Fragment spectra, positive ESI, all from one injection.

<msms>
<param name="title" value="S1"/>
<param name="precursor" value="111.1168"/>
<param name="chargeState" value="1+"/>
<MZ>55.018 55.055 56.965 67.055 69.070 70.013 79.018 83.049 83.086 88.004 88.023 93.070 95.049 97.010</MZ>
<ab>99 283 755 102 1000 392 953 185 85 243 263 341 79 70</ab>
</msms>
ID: Ion formula C8H15+; adduct and structure open. This scan alone may not settle the call. Much of the strong signal is not assigned to this ion. Retention time: 7.4 min.

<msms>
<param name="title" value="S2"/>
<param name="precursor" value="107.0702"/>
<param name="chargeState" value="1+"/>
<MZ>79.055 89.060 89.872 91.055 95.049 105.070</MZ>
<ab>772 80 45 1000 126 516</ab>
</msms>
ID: Ion formula C4H11O3+; adduct and structure open. This scan alone may not settle the call. Much of the strong signal is not assigned to this ion. Retention time: 7.8 min.

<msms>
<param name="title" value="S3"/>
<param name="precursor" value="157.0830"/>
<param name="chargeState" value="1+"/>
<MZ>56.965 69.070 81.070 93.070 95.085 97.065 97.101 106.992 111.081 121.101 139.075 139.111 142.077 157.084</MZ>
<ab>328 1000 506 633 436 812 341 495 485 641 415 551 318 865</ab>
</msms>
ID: Best ion formula, uncertain: C6H14NaO3+. This scan alone may not settle the call. Retention time: 7.7 min.

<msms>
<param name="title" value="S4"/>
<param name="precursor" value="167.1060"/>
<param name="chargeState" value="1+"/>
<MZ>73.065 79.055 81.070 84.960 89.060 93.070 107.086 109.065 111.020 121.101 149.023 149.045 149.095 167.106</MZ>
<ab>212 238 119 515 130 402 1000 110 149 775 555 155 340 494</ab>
<assignment>"C4H9O+ (C6H6O lost)" "C6H7+ (C4H8O2 lost)" "C6H9+ (C4H6O2 lost)" "" "" "C7H9+ (C3H6O2 lost)" "C8H11+ (C2H4O2 lost)" "C7H9O+ (C3H6O lost)" "" "C9H13+ (CH2O2 lost)" "" "" "C10H13O+ (H2O lost)" "C10H15O2+ (precursor)"</assignment>
</msms>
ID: Likely formula C10H14O2 ([M+H]+, ion C10H15O2+). Estimated probability 0.79. Retention time: 7.9 min.
Possible structures for C10H14O2 [M+H]+ (probability): C=C(C)C1CC(=O)C2(C)OC2C1, p=18%; Nepetalactone, CC1=COC(=O)C2C(C)CCC12, p=11%; Wine lactone, CC1=CC2OC(=O)C(C)C2CC1, p=7%; not listed, p=64%

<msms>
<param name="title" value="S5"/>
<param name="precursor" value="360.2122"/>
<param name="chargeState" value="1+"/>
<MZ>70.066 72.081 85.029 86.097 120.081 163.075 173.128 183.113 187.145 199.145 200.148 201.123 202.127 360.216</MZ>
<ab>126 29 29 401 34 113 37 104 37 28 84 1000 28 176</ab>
<assignment>"C4H8N+" "" "" "C5H12N+" "" "C10H11O2+ (C6H19N3O4 lost)" "" "C9H15N2O2+ (C7H15NO4 lost)" "" "" "" "C9H17N2O3+ (C7H13NO3 lost)" "" "C16H30N3O6+ (precursor)"</assignment>
</msms>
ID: [M+H]+ of C16H29N3O6; a weak lead is Leu-Asp-Ile, CCC(C)C(NC(=O)C(CC(=O)O)NC(=O)C(N)CC(C)C)C(=O)O or something close to it. Estimated probability 0.50. Retention time: 7.4 min.

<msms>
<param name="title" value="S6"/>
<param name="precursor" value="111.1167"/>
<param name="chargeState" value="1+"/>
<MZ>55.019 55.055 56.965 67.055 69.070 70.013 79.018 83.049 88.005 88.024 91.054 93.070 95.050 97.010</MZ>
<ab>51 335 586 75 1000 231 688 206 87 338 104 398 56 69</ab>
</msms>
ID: Best ion formula, uncertain: C8H15+. This scan alone may not settle the call. Retention time: 7.7 min.

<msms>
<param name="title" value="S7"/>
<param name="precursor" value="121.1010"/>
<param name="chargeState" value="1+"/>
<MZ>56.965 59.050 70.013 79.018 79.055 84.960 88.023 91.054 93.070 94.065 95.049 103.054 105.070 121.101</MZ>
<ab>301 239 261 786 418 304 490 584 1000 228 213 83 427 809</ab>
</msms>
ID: Ion formula C9H13+; adduct and structure open. This scan alone may not settle the call. Retention time: 7.6 min.

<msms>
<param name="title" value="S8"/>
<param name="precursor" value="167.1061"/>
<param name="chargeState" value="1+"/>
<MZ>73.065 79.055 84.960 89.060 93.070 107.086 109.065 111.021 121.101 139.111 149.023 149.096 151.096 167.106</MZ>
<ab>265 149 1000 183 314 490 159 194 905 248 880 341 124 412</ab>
<assignment>"C4H9O+ (C6H6O lost)" "C6H7+ (C4H8O2 lost)" "" "" "C7H9+ (C3H6O2 lost)" "C8H11+ (C2H4O2 lost)" "C7H9O+ (C3H6O lost)" "" "C9H13+ (CH2O2 lost)" "C9H15O+ (CO lost)" "" "C10H13O+ (H2O lost)" "" "C10H15O2+ (precursor)"</assignment>
</msms>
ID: Likely formula C10H14O2 ([M+H]+, ion C10H15O2+). Estimated probability 0.81. Retention time: 7.5 min.
Possible structures for C10H14O2 [M+H]+ (probability): C=C(C)C1CC(=O)C2(C)OC2C1, p=18%; Nepetalactone, CC1=COC(=O)C2C(C)CCC12, p=11%; Wine lactone, CC1=CC2OC(=O)C(C)C2CC1, p=7%; not listed, p=64%

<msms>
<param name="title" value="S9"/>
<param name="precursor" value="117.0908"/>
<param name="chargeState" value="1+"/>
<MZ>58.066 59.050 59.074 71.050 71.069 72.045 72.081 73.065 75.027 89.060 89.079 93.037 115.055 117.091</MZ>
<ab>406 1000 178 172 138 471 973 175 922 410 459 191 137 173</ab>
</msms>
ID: Best ion formula, uncertain: C6H13O2+. Much of the strong signal is not assigned to this ion. Retention time: 7.7 min.

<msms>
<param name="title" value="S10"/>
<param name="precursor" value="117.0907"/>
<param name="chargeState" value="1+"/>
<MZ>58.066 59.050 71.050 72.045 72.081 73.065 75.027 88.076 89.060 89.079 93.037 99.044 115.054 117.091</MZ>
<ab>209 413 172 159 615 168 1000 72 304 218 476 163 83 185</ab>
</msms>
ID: Likely formula C6H12O2 ([M+H]+, ion C6H13O2+). Much of the strong signal is not assigned to this ion. Retention time: 7.5 min.

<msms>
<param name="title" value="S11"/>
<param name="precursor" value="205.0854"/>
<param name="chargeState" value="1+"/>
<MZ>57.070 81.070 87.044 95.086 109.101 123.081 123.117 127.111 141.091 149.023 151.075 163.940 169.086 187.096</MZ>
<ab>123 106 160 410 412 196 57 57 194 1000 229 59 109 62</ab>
<assignment>"C4H9+ (C8H4O3 lost)" "C6H9+ (C6H4O3 lost)" "C4H7O2+ (C8H6O lost)" "" "" "C8H11O+ (C4H2O2 lost)" "" "" "" "C8H5O3+ (C4H8 lost)" "C9H11O2+ (C3H2O lost)" "" "" ""</assignment>
</msms>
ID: Ion formula C12H13O3+; adduct and structure open. This scan alone may not settle the call. Estimated probability 0.98. Retention time: 7.5 min.

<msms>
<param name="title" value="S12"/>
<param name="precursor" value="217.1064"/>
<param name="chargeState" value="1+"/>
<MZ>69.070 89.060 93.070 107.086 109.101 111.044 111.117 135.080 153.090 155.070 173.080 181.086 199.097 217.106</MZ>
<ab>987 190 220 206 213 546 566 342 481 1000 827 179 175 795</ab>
<assignment>"C5H9+ (C5H8O5 lost)" "C4H9O2+ (C6H8O3 lost)" "C7H9+ (C3H8O5 lost)" "C8H11+ (C2H6O5 lost)" "C8H13+ (C2H4O5 lost)" "C6H7O2+ (C4H10O3 lost)" "C8H15+ (C2H2O5 lost)" "C9H11O+ (CH6O4 lost)" "C9H13O2+ (CH2O2 + H2O lost)" "C8H11O3+ (C2H6O2 lost)" "C8H13O4+ (C2H4O lost)" "C10H13O3+ (2 H2O lost)" "C10H15O4+ (H2O lost)" "C10H17O5+ (precursor)"</assignment>
</msms>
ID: Best ion formula, uncertain: C10H17O5+. This scan alone may not settle the call. Estimated probability 0.88. Retention time: 7.5 min.

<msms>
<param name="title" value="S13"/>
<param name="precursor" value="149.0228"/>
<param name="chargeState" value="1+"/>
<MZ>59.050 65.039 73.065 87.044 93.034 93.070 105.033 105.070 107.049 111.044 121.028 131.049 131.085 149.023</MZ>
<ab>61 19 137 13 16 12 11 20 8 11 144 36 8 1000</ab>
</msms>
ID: Ion formula C8H5O3+; adduct and structure open. This scan alone may not settle the call. Retention time: 7.8 min.

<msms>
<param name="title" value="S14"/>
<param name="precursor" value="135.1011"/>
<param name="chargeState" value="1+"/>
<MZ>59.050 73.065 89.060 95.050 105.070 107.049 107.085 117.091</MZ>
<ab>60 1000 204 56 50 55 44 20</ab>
<assignment>"C3H7O+ (C3H8O2 lost)" "C4H9O+ (C2H6O2 lost)" "C4H9O2+ (C2H6O lost)" "" "" "" "" ""</assignment>
</msms>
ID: [M+H]+ of C6H14O3, probably 2-(2-Ethoxyethoxy)ethanol, CCOCCOCCO. Estimated probability 0.80. Retention time: 7.6 min.
Possible structures for C6H14O3 [M+H]+ (probability): 2-(2-Ethoxyethoxy)ethanol, CCOCCOCCO, p=80%; not listed, p=20%

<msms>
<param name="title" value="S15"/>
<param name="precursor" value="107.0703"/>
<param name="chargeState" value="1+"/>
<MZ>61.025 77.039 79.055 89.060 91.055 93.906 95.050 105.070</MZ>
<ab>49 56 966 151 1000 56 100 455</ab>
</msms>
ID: Ion formula C4H11O3+; adduct and structure open. This scan alone may not settle the call. Much of the strong signal is not assigned to this ion. Retention time: 7.5 min.

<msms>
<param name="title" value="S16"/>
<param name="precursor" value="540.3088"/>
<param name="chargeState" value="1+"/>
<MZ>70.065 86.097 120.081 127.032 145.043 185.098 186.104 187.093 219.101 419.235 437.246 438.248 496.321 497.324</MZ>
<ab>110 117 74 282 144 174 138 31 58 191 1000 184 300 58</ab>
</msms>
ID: Neutral losses: CO2 to 496.321. Small ions: 120.081 C8H10N+, 86.097 C5H12N+, 70.065 C4H8N+. Retention time: 7.6 min.

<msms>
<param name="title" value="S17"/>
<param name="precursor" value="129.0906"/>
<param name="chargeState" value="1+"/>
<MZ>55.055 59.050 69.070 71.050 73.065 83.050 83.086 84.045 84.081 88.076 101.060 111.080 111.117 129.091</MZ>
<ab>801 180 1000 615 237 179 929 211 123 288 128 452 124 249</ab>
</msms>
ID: Neutral losses: H2O to 111.080, CH2O2 to 83.086, C2H6O to 83.050, C2H4O2 to 69.070. Small ions: 111.080 C7H11O+, 101.060 C5H9O2+, 88.076 C4H10NO+, 84.081 C5H10N+, 84.045 C4H6NO+, 83.086 C6H11+, 83.050 C5H7O+, 73.065 C4H9O+, 71.050 C4H7O+, 69.070 C5H9+, 59.050 C3H7O+. Commonly read as 84.045 (glutamate or glutamine fragment), though other structures fit. Retention time: 7.4 min.

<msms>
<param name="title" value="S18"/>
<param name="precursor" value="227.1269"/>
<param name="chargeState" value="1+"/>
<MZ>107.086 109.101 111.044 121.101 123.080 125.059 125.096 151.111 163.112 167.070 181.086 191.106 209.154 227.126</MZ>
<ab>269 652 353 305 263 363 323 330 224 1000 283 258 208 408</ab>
<assignment>"C8H11+ (C4H8O4 lost)" "C8H13+ (C4H6O4 lost)" "C6H7O2+ (C6H12O2 lost)" "C9H13+ (C3H6O4 lost)" "C8H11O+ (C4H8O3 lost)" "C7H9O2+ (C5H10O2 lost)" "C8H13O+ (C4H6O3 lost)" "C10H15O+ (C2H4O3 lost)" "C11H15O+ (CH2O2 + H2O lost)" "C9H11O3+ (C3H8O lost)" "C10H13O3+ (C2H6O lost)" "C12H15O2+ (2 H2O lost)" "" "C12H19O4+ (precursor)"</assignment>
</msms>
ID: Ion formula C12H19O4+; adduct and structure open. This scan alone may not settle the call. Estimated probability 0.97. Retention time: 7.8 min.

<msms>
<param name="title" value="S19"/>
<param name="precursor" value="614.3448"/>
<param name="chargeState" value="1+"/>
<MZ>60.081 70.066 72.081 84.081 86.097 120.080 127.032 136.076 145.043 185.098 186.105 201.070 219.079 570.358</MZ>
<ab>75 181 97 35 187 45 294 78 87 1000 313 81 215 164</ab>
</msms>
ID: Neutral losses: CO2 to 570.358. Small ions: 136.076 C8H10NO+, 86.097 C5H12N+, 72.081 C4H10N+, 70.066 C4H8N+, 60.081 C3H10N+. Commonly read as 86.097 (leucine or isoleucine immonium), 70.066 (proline immonium), though other structures fit. Retention time: 7.6 min.

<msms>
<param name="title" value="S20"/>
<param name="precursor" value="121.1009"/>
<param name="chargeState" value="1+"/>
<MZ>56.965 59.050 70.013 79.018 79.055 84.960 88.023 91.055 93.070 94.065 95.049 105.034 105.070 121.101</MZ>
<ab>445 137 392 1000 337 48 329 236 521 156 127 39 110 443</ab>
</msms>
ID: Ion formula C9H13+; adduct and structure open. This scan alone may not settle the call. Much of the strong signal is not assigned to this ion. Retention time: 7.8 min.

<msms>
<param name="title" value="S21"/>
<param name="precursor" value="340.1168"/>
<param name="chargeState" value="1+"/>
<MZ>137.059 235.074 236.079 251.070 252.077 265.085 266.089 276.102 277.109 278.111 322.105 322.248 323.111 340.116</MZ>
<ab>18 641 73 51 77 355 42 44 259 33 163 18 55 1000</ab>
<assignment>"" "C16H11O2+ (C3H7NO3 lost)" "" "C16H11O3+ (C3H7NO2 lost)" "C16H12O3+•" "C17H13O3+ (C2H5NO2 lost)" "" "C18H14NO2+ (CH2O2 + H2O lost)" "C18H15NO2+•" "" "" "" "" "C19H18NO5+ (precursor)"</assignment>
</msms>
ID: Best ion formula, uncertain: C19H18NO5+. Estimated probability 0.82. Retention time: 7.6 min.

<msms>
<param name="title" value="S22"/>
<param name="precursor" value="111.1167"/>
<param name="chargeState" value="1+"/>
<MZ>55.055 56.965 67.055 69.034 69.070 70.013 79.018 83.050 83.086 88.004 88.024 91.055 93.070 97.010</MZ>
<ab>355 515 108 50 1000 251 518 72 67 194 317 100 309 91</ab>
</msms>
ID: Ion formula C8H15+; adduct and structure open. This scan alone may not settle the call. Retention time: 7.9 min.

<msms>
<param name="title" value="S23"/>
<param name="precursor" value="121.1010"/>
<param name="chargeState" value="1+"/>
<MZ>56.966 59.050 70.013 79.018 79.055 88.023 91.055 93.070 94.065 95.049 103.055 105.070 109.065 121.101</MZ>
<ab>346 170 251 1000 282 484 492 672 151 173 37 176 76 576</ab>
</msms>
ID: Ion formula C9H13+; adduct and structure open. This scan alone may not settle the call. Retention time: 8.0 min.

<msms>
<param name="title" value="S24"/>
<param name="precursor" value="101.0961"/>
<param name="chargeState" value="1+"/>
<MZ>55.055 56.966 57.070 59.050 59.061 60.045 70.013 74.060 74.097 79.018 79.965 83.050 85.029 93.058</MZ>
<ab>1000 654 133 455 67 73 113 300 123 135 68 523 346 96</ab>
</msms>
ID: Best ion formula, uncertain: C6H13O+. This scan alone may not settle the call. Retention time: 7.8 min.

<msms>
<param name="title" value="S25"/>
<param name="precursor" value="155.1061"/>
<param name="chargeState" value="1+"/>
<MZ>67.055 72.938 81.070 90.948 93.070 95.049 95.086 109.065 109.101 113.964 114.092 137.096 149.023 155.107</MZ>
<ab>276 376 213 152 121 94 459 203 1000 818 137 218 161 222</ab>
<assignment>"C5H7+ (C4H8O2 lost)" "" "C6H9+ (C3H6O2 lost)" "" "C7H9+ (C2H6O2 lost)" "C6H7O+ (C3H8O lost)" "C7H11+ (C2H4O2 lost)" "C7H9O+ (C2H6O lost)" "C8H13+ (CH2O2 lost)" "" "" "C9H13O+ (H2O lost)" "" "C9H15O2+ (precursor)"</assignment>
</msms>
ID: Likely formula C9H14O2 ([M+H]+, ion C9H15O2+). Estimated probability 0.81. Retention time: 7.5 min.

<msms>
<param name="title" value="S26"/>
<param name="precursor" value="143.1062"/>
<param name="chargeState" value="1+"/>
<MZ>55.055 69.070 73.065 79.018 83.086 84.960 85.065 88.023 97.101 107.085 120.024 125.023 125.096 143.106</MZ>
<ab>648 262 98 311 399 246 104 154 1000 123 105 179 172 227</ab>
<assignment>"C4H7+ (C4H8O2 lost)" "C5H9+ (C3H6O2 lost)" "C4H9O+ (C4H6O lost)" "" "C6H11+ (C2H4O2 lost)" "" "C5H9O+ (C3H6O lost)" "" "C7H13+ (CH2O2 lost)" "C8H11+ (2 H2O lost)" "" "" "C8H13O+ (H2O lost)" "C8H15O2+ (precursor)"</assignment>
</msms>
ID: Likely formula C8H14O2 ([M+H]+, ion C8H15O2+). Estimated probability 0.82. Retention time: 7.8 min.

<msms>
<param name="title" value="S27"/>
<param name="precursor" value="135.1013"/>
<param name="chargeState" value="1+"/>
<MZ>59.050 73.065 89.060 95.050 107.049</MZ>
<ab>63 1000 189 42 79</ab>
<assignment>"C3H7O+ (C3H8O2 lost)" "C4H9O+ (C2H6O2 lost)" "C4H9O2+ (C2H6O lost)" "" ""</assignment>
</msms>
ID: [M+H]+ of C6H14O3, probably 2-(2-Ethoxyethoxy)ethanol, CCOCCOCCO. Estimated probability 0.80. Retention time: 7.4 min.
Possible structures for C6H14O3 [M+H]+ (probability): 2-(2-Ethoxyethoxy)ethanol, CCOCCOCCO, p=80%; not listed, p=20%

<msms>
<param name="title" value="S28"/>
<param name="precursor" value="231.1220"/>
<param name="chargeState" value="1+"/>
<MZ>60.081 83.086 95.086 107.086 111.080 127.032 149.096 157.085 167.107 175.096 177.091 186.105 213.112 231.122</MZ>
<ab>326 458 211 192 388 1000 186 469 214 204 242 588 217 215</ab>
<assignment>"" "C6H11+ (C5H8O5 lost)" "C7H11+ (C4H8O5 lost)" "C8H11+ (C3H8O5 lost)" "C7H11O+ (C4H8O4 lost)" "" "C10H13O+ (CH6O4 lost)" "C8H13O3+ (C3H6O2 lost)" "C10H15O2+ (CH2O2 + H2O lost)" "C8H15O4+ (C3H4O lost)" "C11H13O2+ (3 H2O lost)" "" "C11H17O4+ (H2O lost)" "C11H19O5+ (precursor)"</assignment>
</msms>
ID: Likely formula C11H18O5 ([M+H]+, ion C11H19O5+). This scan alone may not settle the call. Estimated probability 0.90. Retention time: 7.5 min.

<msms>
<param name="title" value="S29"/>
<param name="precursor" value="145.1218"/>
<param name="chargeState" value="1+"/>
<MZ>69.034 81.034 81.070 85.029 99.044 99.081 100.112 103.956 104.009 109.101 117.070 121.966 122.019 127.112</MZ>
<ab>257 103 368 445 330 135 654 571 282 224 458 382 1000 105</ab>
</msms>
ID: Likely formula C8H16O2 ([M+H]+, ion C8H17O2+). Much of the strong signal is not assigned to this ion. Retention time: 7.4 min.

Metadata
Organisms in the study include: Bacteria, Fungi
Mass spectrometer: Q Exactive Plus
Setting: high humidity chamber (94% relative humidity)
Material: building material coupon swab
Project: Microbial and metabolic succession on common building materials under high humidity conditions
